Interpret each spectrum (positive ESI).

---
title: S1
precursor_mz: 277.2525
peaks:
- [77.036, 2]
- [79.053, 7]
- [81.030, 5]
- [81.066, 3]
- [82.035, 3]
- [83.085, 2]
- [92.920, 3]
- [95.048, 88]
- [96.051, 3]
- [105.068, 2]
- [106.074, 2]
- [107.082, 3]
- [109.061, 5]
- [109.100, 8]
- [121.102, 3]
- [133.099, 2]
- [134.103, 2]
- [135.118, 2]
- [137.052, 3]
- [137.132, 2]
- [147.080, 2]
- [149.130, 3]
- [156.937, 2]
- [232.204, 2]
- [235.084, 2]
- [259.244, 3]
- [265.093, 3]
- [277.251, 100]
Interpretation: Likely formula C19H32O ([M+H]+, ion C19H33O+). This scan alone may not settle the call. Estimated probability 0.89. RT 442 s.
Peak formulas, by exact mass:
277.251: C19H33O+ (precursor)
109.100: C8H13+
95.048: C6H7O+
79.053: C6H7+
Candidates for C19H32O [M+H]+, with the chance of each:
3-tridecylphenol, CCCCCCCCCCCCCc1cccc(O)c1: 0.25
2-[(E)-pentadec-1-enyl]furan, CCCCCCCCCCCCCC=Cc1ccco1: 0.04
not listed: 0.71

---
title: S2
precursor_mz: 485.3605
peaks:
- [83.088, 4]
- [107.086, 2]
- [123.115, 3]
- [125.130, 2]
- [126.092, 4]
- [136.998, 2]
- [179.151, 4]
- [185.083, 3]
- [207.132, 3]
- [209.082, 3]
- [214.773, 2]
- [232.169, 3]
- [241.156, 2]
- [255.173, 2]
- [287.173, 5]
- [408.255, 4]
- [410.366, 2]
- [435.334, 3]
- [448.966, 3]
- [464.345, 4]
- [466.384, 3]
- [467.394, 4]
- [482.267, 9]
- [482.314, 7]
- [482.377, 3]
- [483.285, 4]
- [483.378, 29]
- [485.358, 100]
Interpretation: Tentative composition C31H49O4+. This scan alone may not settle the call. RT 444 s.

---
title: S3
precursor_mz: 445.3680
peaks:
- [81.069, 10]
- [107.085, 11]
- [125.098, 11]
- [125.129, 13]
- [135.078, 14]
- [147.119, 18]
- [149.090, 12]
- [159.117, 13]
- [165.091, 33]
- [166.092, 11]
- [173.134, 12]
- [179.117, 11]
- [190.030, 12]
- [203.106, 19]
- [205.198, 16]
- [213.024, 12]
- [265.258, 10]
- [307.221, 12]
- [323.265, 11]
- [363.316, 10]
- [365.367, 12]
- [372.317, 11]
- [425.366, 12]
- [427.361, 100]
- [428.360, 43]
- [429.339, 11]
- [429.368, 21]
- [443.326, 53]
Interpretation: Tentative composition C29H49O3+. RT 444 s.

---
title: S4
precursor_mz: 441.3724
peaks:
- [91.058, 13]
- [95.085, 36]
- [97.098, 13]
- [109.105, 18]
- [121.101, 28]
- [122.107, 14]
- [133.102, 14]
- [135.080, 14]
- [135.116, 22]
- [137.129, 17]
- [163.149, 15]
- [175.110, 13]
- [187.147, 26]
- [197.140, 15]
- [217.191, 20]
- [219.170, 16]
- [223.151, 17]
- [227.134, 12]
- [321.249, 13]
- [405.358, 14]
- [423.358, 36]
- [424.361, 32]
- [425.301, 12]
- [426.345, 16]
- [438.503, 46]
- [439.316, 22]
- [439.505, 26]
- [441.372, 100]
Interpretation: Composition C30H49O2+; not identified further. RT 448 s.

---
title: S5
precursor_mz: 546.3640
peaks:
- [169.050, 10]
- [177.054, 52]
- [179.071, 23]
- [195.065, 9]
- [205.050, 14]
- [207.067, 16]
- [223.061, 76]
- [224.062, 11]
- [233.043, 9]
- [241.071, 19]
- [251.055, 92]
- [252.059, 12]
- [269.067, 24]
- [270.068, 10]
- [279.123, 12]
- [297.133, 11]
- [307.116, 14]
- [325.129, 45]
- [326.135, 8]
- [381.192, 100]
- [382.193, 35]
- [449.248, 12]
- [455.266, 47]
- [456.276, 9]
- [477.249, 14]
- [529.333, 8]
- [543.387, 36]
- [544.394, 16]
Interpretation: Tentative composition C28H52NO9+. This ion alone may not settle the call. RT 451 s.

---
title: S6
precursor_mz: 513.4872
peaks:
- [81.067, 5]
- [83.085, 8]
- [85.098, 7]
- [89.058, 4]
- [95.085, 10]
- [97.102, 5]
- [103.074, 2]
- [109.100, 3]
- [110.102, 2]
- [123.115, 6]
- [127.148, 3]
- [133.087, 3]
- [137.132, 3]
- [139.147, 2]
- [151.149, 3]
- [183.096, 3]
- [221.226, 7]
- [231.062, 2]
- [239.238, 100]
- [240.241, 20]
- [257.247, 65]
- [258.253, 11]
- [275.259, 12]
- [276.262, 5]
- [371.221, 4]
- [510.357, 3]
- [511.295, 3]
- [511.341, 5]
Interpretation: Composition C32H65O4+; not identified further. This scan alone may not settle the call. RT 453 s.

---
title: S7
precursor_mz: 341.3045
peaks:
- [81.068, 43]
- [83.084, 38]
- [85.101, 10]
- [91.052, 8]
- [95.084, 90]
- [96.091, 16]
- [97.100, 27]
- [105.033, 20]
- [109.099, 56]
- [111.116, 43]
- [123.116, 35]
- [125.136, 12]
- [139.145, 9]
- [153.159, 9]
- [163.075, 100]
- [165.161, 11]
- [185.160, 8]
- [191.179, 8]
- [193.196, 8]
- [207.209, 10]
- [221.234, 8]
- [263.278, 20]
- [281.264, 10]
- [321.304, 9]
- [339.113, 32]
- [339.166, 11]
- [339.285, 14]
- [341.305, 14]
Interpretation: Composition C21H41O3+; not identified further. This scan alone may not settle the call. RT 449 s.

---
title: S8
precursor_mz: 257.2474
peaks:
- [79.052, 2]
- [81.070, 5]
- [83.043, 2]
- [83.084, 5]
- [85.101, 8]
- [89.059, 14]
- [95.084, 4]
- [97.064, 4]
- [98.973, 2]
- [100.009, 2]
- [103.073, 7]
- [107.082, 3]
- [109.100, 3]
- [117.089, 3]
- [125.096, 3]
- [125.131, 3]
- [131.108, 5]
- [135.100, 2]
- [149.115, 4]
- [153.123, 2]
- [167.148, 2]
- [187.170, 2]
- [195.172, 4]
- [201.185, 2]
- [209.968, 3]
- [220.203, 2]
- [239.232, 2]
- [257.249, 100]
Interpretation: Small ions: 89.059 C4H9O2+, 85.101 C6H13+. Often a marker: 89.059 (polyethylene glycol unit); isomers are possible. RT 453 s.

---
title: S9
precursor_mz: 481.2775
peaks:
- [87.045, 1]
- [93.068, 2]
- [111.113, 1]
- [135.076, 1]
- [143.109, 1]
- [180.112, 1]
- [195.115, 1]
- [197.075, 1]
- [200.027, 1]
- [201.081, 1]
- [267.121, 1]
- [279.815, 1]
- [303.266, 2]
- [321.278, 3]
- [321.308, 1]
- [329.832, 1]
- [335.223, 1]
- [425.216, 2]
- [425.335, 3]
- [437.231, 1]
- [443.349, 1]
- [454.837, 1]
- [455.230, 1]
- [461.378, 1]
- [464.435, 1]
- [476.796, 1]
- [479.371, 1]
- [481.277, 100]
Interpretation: Tentative composition C24H42NaO8+. This ion alone may not settle the call. RT 440 s.

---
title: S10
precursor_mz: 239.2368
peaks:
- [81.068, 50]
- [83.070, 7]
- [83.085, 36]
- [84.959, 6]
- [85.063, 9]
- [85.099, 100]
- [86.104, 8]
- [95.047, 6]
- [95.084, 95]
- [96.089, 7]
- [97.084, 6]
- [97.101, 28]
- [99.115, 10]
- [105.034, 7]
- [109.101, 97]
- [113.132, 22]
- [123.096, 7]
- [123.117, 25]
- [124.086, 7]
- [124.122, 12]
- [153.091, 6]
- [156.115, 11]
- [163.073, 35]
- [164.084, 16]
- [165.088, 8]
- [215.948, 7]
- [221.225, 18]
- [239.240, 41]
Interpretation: Likely formula C16H32O2 ([M+H-H2O]+, ion C16H31O+). Class: Fatty Acyls. This scan alone may not settle the call. Estimated probability 0.85. RT 452 s.
Peak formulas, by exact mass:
221.225: C16H29+ (H2O lost)
123.117: C9H15+
113.132: C8H17+
109.101: C8H13+
97.101: C7H13+
95.084: C7H11+
83.085: C6H11+
Candidates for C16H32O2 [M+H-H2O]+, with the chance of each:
Palmitic acid, CCCCCCCCCCCCCCCC(=O)O: 0.42
2,3-dimethyltetradecanoic acid, CCCCCCCCCCCC(C)C(C)C(=O)O: 0.03
not listed: 0.55

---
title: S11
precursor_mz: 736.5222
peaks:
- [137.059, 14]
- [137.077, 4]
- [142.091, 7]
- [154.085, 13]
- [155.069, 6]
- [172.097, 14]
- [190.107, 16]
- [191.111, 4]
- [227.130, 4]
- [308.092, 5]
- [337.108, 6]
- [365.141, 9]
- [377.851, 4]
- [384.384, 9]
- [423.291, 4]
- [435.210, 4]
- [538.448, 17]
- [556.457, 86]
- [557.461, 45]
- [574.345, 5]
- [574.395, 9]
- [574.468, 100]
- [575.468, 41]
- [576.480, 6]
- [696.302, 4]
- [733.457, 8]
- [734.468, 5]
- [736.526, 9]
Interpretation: Tentative composition C36H75NNaO12+. This ion alone may not settle the call. RT 444 s.

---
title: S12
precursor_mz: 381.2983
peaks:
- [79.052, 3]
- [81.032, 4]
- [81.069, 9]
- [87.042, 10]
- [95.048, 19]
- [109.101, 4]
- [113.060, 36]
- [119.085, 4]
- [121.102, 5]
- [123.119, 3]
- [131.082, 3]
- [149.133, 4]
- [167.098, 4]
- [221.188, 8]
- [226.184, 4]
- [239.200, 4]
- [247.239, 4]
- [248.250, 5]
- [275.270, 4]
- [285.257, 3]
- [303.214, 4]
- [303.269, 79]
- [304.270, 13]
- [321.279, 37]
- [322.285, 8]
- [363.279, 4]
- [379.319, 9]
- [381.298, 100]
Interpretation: Composition C23H41O4+; not identified further. This scan alone may not settle the call. RT 450 s.

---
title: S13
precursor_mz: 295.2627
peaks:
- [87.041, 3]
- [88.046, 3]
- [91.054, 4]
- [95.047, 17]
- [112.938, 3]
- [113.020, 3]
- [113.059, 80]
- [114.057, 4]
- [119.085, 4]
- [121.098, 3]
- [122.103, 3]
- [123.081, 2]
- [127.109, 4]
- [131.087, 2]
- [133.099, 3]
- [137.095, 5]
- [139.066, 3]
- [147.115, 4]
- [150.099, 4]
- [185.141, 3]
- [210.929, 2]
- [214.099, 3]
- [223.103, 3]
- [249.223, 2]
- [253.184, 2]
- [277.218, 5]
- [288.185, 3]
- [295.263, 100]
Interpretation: Tentative composition C19H35O2+. Estimated probability 0.85. RT 442 s.
Peak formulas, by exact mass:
295.263: C19H35O2+ (precursor)
137.095: C9H13O+
133.099: C10H13+
119.085: C9H11+
113.059: C6H9O2+
91.054: C7H7+
Candidates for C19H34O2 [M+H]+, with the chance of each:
tridecyl (E)-3-cyclopropylprop-2-enoate, CCCCCCCCCCCCCOC(=O)C=CC1CC1: 0.08
tridecyl (2E,4E)-hexa-2,4-dienoate, CC=CC=CC(=O)OCCCCCCCCCCCCC: 0.06
ethyl 3,8,12,12-tetramethyltrideca-2,4-dienoate, CCOC(=O)C=C(C)C=CCCC(C)CCCC(C)(C)C: 0.06
not listed: 0.80

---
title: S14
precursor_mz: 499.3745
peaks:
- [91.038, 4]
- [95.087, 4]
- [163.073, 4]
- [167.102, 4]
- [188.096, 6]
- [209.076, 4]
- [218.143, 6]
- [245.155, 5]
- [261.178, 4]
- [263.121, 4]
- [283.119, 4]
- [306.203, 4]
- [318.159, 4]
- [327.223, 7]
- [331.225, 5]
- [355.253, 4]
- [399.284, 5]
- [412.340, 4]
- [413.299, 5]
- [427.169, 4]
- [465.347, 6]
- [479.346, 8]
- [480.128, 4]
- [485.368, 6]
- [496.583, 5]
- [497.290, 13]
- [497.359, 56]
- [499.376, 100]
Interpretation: Tentative composition C30H52NaO4+. RT 445 s.

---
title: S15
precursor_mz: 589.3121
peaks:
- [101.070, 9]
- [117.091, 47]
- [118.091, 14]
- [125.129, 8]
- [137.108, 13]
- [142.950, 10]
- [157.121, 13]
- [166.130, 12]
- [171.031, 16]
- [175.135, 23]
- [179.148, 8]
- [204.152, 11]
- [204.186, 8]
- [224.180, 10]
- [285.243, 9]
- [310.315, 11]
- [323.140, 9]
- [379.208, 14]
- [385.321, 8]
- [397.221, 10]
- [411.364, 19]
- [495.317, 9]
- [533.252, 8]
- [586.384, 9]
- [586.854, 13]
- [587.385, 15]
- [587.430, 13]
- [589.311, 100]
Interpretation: Small ions: 157.121 C9H17O2+, 117.091 C6H13O2+, 101.070 C4H9N2O+. RT 446 s.

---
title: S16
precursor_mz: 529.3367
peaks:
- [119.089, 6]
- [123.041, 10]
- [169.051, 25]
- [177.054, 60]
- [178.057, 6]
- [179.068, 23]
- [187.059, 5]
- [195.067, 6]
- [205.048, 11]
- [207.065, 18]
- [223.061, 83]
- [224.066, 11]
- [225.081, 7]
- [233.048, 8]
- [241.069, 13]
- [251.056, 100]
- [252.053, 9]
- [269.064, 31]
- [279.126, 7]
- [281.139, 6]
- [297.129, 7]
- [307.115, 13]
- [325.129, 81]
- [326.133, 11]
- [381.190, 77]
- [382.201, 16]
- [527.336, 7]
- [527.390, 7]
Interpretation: Tentative composition C28H49O9+. This scan alone may not settle the call. RT 450 s.

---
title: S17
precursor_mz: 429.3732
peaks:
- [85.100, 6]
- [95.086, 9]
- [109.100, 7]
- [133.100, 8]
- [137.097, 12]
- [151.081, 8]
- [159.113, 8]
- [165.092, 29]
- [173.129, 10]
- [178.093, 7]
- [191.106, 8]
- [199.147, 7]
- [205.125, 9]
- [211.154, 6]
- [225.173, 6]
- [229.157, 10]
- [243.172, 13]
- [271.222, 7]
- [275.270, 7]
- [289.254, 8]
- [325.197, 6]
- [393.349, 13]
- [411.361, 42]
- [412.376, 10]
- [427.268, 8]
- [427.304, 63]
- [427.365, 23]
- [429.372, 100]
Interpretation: Tentative composition C29H49O2+. RT 445 s.

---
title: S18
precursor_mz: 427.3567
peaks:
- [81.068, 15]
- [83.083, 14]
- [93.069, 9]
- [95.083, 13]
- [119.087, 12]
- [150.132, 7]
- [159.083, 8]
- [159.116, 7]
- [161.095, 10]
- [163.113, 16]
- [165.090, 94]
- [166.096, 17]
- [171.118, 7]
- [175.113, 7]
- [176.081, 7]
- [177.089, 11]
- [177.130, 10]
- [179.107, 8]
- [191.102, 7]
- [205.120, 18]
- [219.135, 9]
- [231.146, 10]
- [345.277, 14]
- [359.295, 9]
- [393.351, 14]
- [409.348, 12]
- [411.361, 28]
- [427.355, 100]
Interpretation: Likely formula C29H46O2 ([M+H]+, ion C29H47O2+). RT 443 s.

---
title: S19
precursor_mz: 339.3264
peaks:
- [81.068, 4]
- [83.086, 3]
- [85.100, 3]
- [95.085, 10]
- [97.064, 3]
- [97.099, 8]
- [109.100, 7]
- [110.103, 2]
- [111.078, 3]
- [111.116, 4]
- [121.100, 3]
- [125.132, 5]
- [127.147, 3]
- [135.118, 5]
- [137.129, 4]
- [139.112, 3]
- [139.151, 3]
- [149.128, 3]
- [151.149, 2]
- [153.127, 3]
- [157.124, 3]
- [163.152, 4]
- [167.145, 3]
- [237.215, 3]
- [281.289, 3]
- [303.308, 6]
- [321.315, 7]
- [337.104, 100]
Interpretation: Tentative composition C22H43O2+. Much of the strong signal is not assigned to this ion. RT 451 s.

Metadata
Organism or sample type: Homo sapiens
Acquired on: maXis
Material: feces
Project: Danone fermentation study
Tags: fecal, fermentation, fermented foods
